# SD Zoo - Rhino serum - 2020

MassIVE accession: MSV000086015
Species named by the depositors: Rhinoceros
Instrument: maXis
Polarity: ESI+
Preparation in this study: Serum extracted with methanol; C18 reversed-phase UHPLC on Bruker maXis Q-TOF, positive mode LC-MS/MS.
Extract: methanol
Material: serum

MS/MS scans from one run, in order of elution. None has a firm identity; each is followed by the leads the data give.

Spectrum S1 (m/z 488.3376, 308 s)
488.3384	100 <precursor>
173.1329	11 <C13H17+>
207.1386	11 <C13H19O2+>
187.1508	6
171.1171	6 <C13H15+>
177.1631	5
189.1311	5
159.1164	5
161.1325	5 <C12H17+>
121.1015	5 <C9H13+>
133.1015	5 <C10H13+>
213.1633	5
191.1448	4 <C13H19O+>
205.1598	4 <C14H21O+>
Call: Ion formula probably C29H46NO5+.

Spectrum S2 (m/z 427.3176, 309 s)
298.2744	100 <C18H36NO2+>
408.2732	86
136.0625	48
409.2769	29
339.3004	27 <C20H39N2O2+>
147.1189	21 <C11H15+>
159.1187	19 <C12H15+>
280.2637	19 <C18H34NO+>
185.1323	16 <C14H17+>
299.2789	15
400.3044	15
412.3021	12
121.1008	12 <C9H13+>
105.0700	12 <C8H9+>
Call: Ion formula probably C23H43N2O5+.

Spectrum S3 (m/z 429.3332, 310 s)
298.2746	100 <C18H36NO2+>
408.2750	86
136.0627	64
409.2793	54
412.3078	28 <C23H42NO5+>
339.3016	28 <C20H39N2O2+>
426.2810	25
145.1014	21 <C11H13+>
133.1018	20 <C10H13+>
427.2894	19
173.1346	19 <C13H17+>
159.1181	18 <C12H15+>
410.2821	17
149.1343	17 <C11H17+>
Call: Ion formula probably C23H45N2O5+.

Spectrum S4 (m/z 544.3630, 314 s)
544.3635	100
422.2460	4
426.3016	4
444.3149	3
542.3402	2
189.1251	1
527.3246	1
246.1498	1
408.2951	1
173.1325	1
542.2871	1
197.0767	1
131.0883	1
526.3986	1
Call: No annotation.

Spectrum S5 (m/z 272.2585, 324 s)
254.2489	100 <C16H32NO+>
100.0767	18 <C5H10NO+>
272.2588	15 <precursor>
255.2527	12
256.2667	9
86.0617	7 <C4H8NO+>
133.1027	6 <C10H13+>
105.0731	6
109.0640	5
118.0840	4
101.0797	4
183.1116	4
224.2384	4
145.0559	4
Call: Ion C16H34NO2+, likely [M+H]+ of C16H33NO2; structure open.
Ranked candidates for C16H33NO2 [M+H]+: CCCCCCCCCCCCN1CCOC(O)C1 (in silico): 0.11 | none of these: 0.89

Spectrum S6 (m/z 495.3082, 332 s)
495.3097	100 <precursor>
493.2952	20
376.2579	16
493.3767	13
125.0960	11 <C8H13O+>
147.1177	10 <C11H15+>
173.1345	10 <C13H17+>
189.1304	9
135.1163	9
235.1306	8 <C12H20NaO3+>
195.1078	8
175.1477	8
145.1006	7
213.1673	7
Call: Ion C29H44NaO5+, likely [M+Na]+ of C29H44O5; structure open. This ion alone may not settle the call.

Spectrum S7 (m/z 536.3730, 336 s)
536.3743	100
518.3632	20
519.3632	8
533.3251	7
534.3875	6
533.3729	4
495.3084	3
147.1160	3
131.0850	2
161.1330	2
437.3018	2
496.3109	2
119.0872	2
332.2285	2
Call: Losses from the precursor: H2O to 518.3632. Fragments with one fitting formula: 161.1330 C12H17+, 119.0872 C9H11+.

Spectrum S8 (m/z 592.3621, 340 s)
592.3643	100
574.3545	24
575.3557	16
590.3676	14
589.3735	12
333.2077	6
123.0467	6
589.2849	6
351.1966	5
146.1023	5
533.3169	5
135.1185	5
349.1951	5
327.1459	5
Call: Losses from the precursor: H2O to 574.3545. Fragments with one fitting formula: 135.1185 C10H15+.

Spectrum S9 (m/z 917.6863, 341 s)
177.1640	100 <C13H21+>
441.3363	72 <C29H45O3+>
442.3392	19
189.1649	18 <C14H21+>
178.1681	17
175.1479	16 <C13H19+>
203.1765	13
265.1825	12 <C16H25O3+>
459.3455	11
149.1335	8 <C11H17+>
173.1324	7 <C13H17+>
119.0874	7
251.1671	7 <C15H23O3+>
121.1011	6 <C9H13+>
Call: Ion formula C58H93O8+; adduct and structure open. A better scan would help confirm this.

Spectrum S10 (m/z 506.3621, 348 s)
506.3658	100 <precursor>
488.3564	23 <C26H51NO5P+>
489.3627	11
490.3630	7
504.3688	7
503.3584	6
504.2992	6
121.1027	6 <C9H13+>
107.0864	5 <C8H11+>
135.1183	5 <C10H15+>
504.3400	5
157.0982	4
147.1192	4
119.0863	4 <C9H11+>
Call: Ion formula probably C26H53NO6P+.

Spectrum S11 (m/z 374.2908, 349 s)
118.0507	100 <C4H8NO3+>
374.2895	33 <precursor>
72.0453	22 <C3H6NO+>
338.2722	17 <C20H36NO3+>
88.0398	16 <C3H6NO2+>
121.1024	15 <C9H13+>
308.2577	13
280.2620	12
292.2629	11
95.0876	10
158.0826	10 <C7H12NO3+>
320.2606	10 <C20H34NO2+>
356.2761	10
81.0718	9
Call: Ion C20H40NO5+, likely [M+H]+ of C20H39NO5; structure open.

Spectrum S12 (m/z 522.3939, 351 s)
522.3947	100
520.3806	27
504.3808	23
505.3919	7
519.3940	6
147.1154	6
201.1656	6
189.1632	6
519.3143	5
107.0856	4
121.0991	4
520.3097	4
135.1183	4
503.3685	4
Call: Fragments with one fitting formula: 135.1183 C10H15+, 107.0856 C8H11+.

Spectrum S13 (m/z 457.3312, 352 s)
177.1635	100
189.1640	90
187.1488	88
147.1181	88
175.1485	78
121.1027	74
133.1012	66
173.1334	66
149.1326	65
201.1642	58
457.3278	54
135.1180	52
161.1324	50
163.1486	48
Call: Fragments with one fitting formula: 173.1334 C13H17+, 163.1486 C12H19+, 147.1181 C11H15+, 135.1180 C10H15+, 121.1027 C9H13+.

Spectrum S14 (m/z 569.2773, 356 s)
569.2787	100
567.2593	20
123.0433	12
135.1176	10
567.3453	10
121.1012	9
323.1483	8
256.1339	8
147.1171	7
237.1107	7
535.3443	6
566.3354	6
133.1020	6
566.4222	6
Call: Fragments with one fitting formula: 147.1171 C11H15+, 135.1176 C10H15+, 133.1020 C10H13+.

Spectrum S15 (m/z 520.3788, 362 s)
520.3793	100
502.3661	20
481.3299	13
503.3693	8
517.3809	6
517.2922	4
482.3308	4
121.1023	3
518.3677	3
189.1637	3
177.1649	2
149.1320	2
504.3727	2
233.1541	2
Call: Fragments with one fitting formula: 121.1023 C9H13+.

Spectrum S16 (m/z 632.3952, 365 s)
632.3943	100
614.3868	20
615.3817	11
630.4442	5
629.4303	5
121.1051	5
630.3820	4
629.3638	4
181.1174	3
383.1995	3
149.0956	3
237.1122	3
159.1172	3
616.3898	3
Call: Losses from the precursor: H2O to 614.3868. Fragments with one fitting formula: 159.1172 C12H15+.

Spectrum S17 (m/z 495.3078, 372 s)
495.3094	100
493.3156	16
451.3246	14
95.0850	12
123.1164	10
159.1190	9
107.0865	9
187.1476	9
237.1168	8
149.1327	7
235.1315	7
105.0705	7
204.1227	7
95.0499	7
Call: Ion formula C29H44NaO5+; adduct and structure open. This ion alone may not settle the call.

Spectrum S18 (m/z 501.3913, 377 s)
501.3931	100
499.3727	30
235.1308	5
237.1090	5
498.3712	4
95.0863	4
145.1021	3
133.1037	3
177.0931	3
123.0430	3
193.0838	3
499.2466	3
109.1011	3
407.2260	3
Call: Fragments with one fitting formula: 145.1021 C11H13+, 95.0863 C7H11+.

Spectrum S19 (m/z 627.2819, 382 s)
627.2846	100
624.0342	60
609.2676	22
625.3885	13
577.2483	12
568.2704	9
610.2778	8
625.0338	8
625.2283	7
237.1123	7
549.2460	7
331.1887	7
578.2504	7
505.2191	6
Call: No annotation.

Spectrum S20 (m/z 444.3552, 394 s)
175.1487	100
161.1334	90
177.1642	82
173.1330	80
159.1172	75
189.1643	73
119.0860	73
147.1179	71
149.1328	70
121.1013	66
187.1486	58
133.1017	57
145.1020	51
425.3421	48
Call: Ion formula C29H47O3+; adduct and structure open. What was isolated is the M+1 isotope of that ion.

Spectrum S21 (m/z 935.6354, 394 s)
479.3133	100 <C29H44NaO4+>
480.3143	28
497.3238	24
465.3338	19 <C29H46NaO3+>
493.2932	19
493.3280	17
481.3223	13 <C27H45O7+>
495.3446	9 <C30H48NaO4+>
499.3730	9
494.3018	8
481.2430	7 <C32H33O4+>
932.5209	7
933.5599	7
107.0864	6 <C8H11+>
Call: Ion formula probably C58H88NaO8+. This ion alone may not settle the call.

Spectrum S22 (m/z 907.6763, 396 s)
465.3350	100 <C29H46NaO3+>
466.3373	30
467.3468	11
483.3467	4
904.5906	2
Call: Ion formula probably C58H92NaO6+.

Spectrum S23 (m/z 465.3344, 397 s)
465.3347	100 <precursor>
205.1601	39 <C14H21O+>
175.1496	35 <C13H19+>
189.1626	31
193.1598	29 <C13H21O+>
201.1637	28
161.1345	27 <C12H17+>
133.1014	26 <C10H13+>
409.3492	25
109.1012	24 <C8H13+>
177.1656	24 <C13H21+>
121.1030	21 <C9H13+>
149.1334	20 <C11H17+>
159.1186	19 <C12H15+>
Call: Ion C29H46NaO3+, likely [M+Na]+ of C29H46O3; structure open.

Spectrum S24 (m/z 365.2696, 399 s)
365.2690	100 <precursor>
347.2601	23 <C22H35O3+>
348.2626	6
194.1296	5
171.1210	3
107.0858	3 <C8H11+>
137.0581	3
152.0832	3 <C9H12O2+•>
165.0902	3
181.1231	2 <C11H17O2+>
124.0857	2
151.0812	2
159.1172	2 <C12H15+>
161.1001	2
Call: Ion C22H37O4+, likely [M+H]+ of C22H36O4; structure open. A better scan would help confirm this.

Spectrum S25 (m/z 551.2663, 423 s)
551.2661	100 <precursor>
522.2269	22 <C31H30N4O4+•>
509.2619	8
523.2329	6
549.3598	4
479.2809	4 <C31H35N4O+>
524.2694	3
521.2587	3 <C32H33N4O3+>
211.0946	2
548.3653	2
507.2429	2 <C31H31N4O3+>
525.2832	2
508.2521	2
494.2271	2
Call: Ion formula probably C33H35N4O4+.
Ranked candidates for C33H34N4O4 [M+H]+: CCCC1=C(C)c2cc3nc(cc4[nH]c(cc5[nH]c6c(c1n2)C(=O)OC(=O)c6c5C)C(CC)C4C)C(C(C)=O)=C3C: 0.14 | none of these: 0.86

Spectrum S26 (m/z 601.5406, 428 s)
299.2585	100 <C18H35O3+>
265.2537	83 <C18H33O+>
283.2629	73 <C18H35O2+>
247.2425	64 <C18H31+>
300.2614	35
281.2481	31 <C18H33O2+>
121.1035	30
163.1481	29 <C12H19+>
149.1320	28
167.1425	27
199.1686	22
95.0872	19 <C7H11+>
177.1651	19 <C13H21+>
135.1178	19 <C10H15+>
Call: Ion formula probably C36H73O6+.

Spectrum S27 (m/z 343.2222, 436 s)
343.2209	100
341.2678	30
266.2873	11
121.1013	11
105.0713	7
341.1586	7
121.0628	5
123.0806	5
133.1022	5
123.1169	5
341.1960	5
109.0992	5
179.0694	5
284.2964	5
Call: Fragments with one fitting formula: 133.1022 C10H13+, 121.1013 C9H13+, 105.0713 C8H9+.

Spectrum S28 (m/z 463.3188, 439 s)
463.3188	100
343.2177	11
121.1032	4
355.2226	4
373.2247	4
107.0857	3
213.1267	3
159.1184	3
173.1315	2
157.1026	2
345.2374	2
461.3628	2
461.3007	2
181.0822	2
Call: Fragments with one fitting formula: 159.1184 C12H15+, 157.1026 C12H13+, 107.0857 C8H11+.

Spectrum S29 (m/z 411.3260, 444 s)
411.3264	100 <precursor>
203.1442	20 <C14H19O+>
217.1602	15 <C15H21O+>
119.0872	5 <C9H11+>
177.1638	4 <C13H21+>
218.1650	4
204.1470	4
189.1291	4 <C13H17O+>
368.2735	4 <C25H36O2+•>
189.1642	4 <C14H21+>
175.1128	3 <C12H15O+>
121.1020	3 <C9H13+>
161.0963	3 <C11H13O+>
133.1019	3 <C10H13+>
Call: Ion formula probably C28H43O2+.
